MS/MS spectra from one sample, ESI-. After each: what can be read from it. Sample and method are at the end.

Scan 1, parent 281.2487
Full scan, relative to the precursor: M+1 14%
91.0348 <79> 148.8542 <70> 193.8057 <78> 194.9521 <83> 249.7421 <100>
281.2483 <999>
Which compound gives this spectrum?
The ion is C18H33O2-. RT = 696 s CE 77.

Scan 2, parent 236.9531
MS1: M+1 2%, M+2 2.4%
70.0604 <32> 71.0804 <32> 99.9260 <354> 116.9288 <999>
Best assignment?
Reads as inorganic or metal-containing ion. A better scan would help confirm this. RT = 697 s CE 77.

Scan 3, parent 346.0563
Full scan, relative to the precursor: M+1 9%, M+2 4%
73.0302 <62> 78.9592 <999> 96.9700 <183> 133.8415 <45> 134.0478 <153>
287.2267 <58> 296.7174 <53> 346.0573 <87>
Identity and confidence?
Likely adenosine 5'-monophosphate, Nc1ncnc2c1ncn2C1OC(COP(=O)(O)O)C(O)C1O (C10H14N5O7P, [M-H]-). Class: Purine nucleotides. RT = 697 s CE 77.
Possible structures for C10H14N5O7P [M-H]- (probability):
- adenosine 5'-monophosphate, Nc1ncnc2c1ncn2C1OC(COP(=O)(O)O)C(O)C1O (0.84)
- not listed (0.16)

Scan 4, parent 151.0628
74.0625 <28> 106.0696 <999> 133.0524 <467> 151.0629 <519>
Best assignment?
Precursor loses H2O to 133.0524. Best ion formula, uncertain: C6H7N4O-. Some main peaks are unassigned, so the spectrum may be mixed. RT = 697 s CE 77.

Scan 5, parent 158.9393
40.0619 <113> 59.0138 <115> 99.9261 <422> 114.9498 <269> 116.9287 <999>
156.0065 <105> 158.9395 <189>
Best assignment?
Reads as inorganic or metal-containing ion. RT = 697 s CE 77.

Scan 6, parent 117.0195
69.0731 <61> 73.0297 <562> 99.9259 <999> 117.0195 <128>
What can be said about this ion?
Precursor loses CO2 to 73.0297. The ion is C4H5O4-. The spectrum may be mixed. RT = 698 s CE 77.

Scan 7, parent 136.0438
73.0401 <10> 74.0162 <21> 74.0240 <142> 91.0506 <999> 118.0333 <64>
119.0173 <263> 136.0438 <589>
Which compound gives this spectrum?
Precursor loses NH3 to 119.0173. Best ion formula, uncertain: C4H10NO2S-. Some main peaks are unassigned, so the spectrum may be mixed. RT = 698 s CE 77.

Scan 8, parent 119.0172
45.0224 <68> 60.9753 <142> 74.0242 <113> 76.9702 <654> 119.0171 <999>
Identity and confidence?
Precursor loses C3H6 to 76.9702. The ion is C4H7O2S-. A better scan would help confirm this. RT = 699 s CE 77.
Possible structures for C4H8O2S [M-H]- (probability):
- 3-(Methylthio)propionic acid, CSCCC(=O)O (0.23)
- not listed (0.77)

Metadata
Organism or sample type: Escherichia coli
MS platform: Thermo Orbitrap Exploris 240
Treatment: untreated growth control
Time: 2 h
Material: bacterial cell pellet
Strain: clinical isolate
Sample: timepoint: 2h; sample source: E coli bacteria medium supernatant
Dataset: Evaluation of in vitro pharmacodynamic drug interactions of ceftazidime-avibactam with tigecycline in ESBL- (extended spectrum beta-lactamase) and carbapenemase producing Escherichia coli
